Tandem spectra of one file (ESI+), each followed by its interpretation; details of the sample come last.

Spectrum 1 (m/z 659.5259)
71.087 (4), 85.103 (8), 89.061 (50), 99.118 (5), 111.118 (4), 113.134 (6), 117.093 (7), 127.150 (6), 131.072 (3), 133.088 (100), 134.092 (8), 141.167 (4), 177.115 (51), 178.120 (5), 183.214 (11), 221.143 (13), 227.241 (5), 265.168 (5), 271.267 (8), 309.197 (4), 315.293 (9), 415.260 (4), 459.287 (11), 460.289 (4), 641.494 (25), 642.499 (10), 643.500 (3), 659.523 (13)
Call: Fragments with one fitting formula: 127.150 C9H19+, 117.093 C6H13O2+, 113.134 C8H17+, 89.061 C4H9O2+, 85.103 C6H13+. No formula scored well. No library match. It comes off at 7.3 min.

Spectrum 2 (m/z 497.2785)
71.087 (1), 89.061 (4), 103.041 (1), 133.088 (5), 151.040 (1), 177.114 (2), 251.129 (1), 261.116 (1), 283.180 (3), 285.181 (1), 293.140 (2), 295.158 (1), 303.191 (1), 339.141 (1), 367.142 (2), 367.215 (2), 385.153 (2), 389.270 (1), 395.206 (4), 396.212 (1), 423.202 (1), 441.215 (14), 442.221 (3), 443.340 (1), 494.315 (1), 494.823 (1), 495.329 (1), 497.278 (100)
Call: Ion formula probably C24H42NaO9+. A better scan would help confirm this. It comes off at 7.7 min.
Assigned peaks: 71.087 C5H11+; 89.061 C4H9O2+; 103.041 C4H7O3+; 133.088 C6H13O3+; 151.040 C8H7O3+; 177.114 C8H17O4+; 251.129 C14H19O4+; 285.181 C17H26NaO2+; 293.140 C14H22NaO5+; 303.191 C17H28NaO3+ (C7H14O6 lost); 339.141 C15H24NaO7+ (C9H18O2 lost); 367.215 C20H31O6+ (C4H11NaO3 lost); 389.270 C22H38NaO4+ (C2H4O5 lost); 423.202 C20H32NaO8+ (C4H10O lost); 441.215 C20H34NaO9+ (C4H8 lost); 497.278 precursor

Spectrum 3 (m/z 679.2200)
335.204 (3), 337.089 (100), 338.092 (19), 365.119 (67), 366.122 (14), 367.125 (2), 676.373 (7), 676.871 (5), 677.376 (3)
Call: Formula candidates: C32H39O16+ (79% of fragment height); C30H40NaO16+ (79% of fragment height); C25H44O19P+ (82% of fragment height). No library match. It comes off at 6.7 min.

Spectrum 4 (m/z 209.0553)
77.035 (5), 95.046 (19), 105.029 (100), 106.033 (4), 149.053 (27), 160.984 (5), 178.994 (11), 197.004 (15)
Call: Possibly a dimer of the ion at 105.029. Formula candidates: C9H9N2O4+ (50% of fragment height). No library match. It comes off at 6.6 min.

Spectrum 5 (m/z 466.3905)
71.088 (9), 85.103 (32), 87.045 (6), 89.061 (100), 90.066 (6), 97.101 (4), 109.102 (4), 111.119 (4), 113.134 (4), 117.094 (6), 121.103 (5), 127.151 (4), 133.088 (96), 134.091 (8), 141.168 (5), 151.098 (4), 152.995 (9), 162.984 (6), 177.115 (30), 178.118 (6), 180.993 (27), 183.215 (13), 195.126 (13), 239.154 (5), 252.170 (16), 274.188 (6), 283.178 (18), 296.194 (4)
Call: Ion formula probably C28H52NO4+. This spectrum alone may not be enough to confirm it. It comes off at 7.6 min.
Assigned peaks: 85.103 C6H13+; 87.045 C4H7O2+; 97.101 C7H13+; 109.102 C8H13+; 113.134 C8H17+; 121.103 C9H13+; 151.098 C6H15O4+

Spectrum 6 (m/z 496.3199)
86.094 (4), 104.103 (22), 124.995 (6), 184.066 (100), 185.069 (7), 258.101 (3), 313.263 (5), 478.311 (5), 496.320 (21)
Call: Formula candidates: C26H46N3O4S+ (75% of fragment height). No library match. It comes off at 6.5 min.

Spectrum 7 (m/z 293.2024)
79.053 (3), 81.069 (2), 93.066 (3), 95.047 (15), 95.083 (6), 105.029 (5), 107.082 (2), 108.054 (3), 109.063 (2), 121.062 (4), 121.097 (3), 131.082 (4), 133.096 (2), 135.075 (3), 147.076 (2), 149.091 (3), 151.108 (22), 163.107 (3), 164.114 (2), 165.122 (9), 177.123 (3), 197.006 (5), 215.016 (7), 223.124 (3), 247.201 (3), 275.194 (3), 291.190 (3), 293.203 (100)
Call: Losses from the precursor: H2O to 275.194. Fragments with one fitting formula: 133.096 C5H13N2O2+. No formula scored well. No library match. It comes off at 6.3 min.

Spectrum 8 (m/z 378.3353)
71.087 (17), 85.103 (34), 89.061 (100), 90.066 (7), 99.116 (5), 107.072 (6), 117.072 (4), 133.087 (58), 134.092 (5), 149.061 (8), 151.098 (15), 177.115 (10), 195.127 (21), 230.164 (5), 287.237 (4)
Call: Fragments with one fitting formula: 89.061 C4H9O2+, 71.087 C5H11+. No formula scored well. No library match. It comes off at 7.6 min.

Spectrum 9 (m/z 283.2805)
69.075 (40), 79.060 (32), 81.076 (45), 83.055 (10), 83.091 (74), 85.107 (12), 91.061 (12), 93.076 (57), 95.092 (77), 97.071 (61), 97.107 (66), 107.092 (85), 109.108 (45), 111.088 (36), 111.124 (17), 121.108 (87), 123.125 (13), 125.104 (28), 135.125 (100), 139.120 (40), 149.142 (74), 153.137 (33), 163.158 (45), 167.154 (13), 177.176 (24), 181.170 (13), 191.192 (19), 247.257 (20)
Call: Losses from the precursor: 2 H2O to 247.257. No formula scored well. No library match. It comes off at 7.2 min.

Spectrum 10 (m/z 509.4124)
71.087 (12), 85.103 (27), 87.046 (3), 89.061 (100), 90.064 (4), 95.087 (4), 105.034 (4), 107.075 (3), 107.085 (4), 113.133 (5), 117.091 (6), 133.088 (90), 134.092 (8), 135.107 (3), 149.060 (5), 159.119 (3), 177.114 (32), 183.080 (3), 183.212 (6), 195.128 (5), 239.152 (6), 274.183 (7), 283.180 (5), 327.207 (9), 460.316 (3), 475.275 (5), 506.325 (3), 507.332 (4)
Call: Ion formula probably C27H57O8+. It comes off at 7.7 min.
Structure candidates for C27H56O8 [M+H]+, most likely first: CCCCCCCCCCCCCOCCOCCOCCOCCOCCOCCOCCO 20%; CC(C)CCCCCCCCCCOCCOCCOCCOCCOCCOCCOCCO 4%; none of these 76%
Assigned peaks: 71.087 C5H11+; 85.103 C6H13+; 105.034 C7H5O+; 113.133 C8H17+; 117.091 C6H13O2+; 149.060 C9H9O2+; 183.212 C13H27+; 239.152 C10H23O6+

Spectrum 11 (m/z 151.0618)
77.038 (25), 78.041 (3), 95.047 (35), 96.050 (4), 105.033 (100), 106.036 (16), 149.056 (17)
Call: C6H7N4O+; most likely C6H6N4O as [M+H]+. No structure assigned. A better scan would help confirm this. It comes off at 6.1 min.

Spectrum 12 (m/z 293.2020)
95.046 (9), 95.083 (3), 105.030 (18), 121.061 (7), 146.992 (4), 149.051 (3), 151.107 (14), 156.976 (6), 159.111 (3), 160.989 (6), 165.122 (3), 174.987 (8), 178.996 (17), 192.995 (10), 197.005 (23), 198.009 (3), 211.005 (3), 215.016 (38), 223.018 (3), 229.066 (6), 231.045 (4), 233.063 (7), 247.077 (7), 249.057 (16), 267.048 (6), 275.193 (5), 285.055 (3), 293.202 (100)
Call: Losses from the precursor: H2O to 275.193. No formula scored well. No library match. It comes off at 6.3 min.

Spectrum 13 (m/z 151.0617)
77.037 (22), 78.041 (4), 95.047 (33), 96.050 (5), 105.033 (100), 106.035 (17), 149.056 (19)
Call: C6H7N4O+; most likely C6H6N4O as [M+H]+. No structure assigned. A better scan would help confirm this. It comes off at 6.2 min.

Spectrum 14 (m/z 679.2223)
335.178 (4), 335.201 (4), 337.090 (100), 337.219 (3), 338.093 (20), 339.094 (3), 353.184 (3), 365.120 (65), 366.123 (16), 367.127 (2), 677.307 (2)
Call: Formula candidates: C32H39O16+ (91% of fragment height); C30H40NaO16+ (91% of fragment height); C25H44O19P+ (94% of fragment height). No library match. It comes off at 6.6 min.

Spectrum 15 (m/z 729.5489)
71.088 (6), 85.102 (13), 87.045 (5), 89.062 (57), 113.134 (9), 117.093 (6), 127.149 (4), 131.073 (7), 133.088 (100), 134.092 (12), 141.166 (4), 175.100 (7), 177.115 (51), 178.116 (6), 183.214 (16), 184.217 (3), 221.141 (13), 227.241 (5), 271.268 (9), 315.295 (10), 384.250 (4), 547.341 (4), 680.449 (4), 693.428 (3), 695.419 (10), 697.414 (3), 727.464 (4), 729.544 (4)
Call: Fragments with one fitting formula: 117.093 C6H13O2+, 113.134 C8H17+, 89.062 C4H9O2+, 87.045 C4H7O2+, 85.102 C6H13+. No formula scored well. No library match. It comes off at 7.5 min.

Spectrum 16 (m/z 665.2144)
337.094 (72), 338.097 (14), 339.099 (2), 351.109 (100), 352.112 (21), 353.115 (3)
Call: Formula candidates: C42H33O8+ (100% of fragment height); C31H37O16+ (100% of fragment height). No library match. It comes off at 6.4 min.

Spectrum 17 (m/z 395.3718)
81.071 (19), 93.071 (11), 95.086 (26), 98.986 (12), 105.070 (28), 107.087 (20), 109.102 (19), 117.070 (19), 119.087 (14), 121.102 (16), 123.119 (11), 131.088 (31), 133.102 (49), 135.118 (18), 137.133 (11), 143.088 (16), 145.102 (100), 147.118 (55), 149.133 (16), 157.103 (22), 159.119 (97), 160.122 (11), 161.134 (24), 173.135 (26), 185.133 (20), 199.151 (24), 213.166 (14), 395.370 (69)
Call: Ion formula probably C29H47+. A better scan would help confirm this. It comes off at 7.8 min.
Assigned peaks: 81.071 C6H9+; 93.071 C7H9+; 95.086 C7H11+; 105.070 C8H9+; 107.087 C8H11+; 109.102 C8H13+; 117.070 C9H9+; 119.087 C9H11+; 121.102 C9H13+; 133.102 C10H13+; 135.118 C10H15+; 137.133 C10H17+; 143.088 C11H11+; 145.102 C11H13+; 147.118 C11H15+; 149.133 C11H17+; 157.103 C12H13+; 159.119 C12H15+; 161.134 C12H17+; 173.135 C13H17+; 185.133 C14H17+; 199.151 C15H19+ (C14H28 lost); 213.166 C16H21+ (C13H26 lost); 395.370 precursor

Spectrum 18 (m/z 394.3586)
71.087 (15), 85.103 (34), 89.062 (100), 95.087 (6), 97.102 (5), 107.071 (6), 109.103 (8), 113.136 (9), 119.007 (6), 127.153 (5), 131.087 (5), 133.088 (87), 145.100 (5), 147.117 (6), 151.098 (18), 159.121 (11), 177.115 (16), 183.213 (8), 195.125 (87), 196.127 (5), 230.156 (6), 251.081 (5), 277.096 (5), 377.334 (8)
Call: Fragments with one fitting formula: 109.103 C8H13+, 95.087 C7H11+, 89.062 C4H9O2+, 85.103 C6H13+, 71.087 C5H11+. No formula scored well. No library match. It comes off at 7.6 min.

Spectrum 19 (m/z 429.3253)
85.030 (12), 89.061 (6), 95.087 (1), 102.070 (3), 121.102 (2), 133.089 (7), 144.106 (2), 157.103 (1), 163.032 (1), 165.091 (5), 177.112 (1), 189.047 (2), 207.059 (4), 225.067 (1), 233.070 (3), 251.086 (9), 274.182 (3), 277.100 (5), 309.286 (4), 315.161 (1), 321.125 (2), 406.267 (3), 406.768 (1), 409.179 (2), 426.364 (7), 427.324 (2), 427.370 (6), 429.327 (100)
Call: Fragments with one fitting formula: 95.087 C7H11+, 89.061 C4H9O2+, 85.030 C4H5O2+. No formula scored well. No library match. It comes off at 7.4 min.

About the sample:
Sample origin: Homo sapiens
Mass spectrometer: maXis
Study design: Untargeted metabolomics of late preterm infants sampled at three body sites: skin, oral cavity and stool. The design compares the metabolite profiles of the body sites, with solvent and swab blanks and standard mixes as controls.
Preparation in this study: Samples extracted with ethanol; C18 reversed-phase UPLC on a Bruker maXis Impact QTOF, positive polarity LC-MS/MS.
Clinical group: healthy late preterm infant
Method: C18 RP-UPLC maXis Impact positive mode
Material: feces
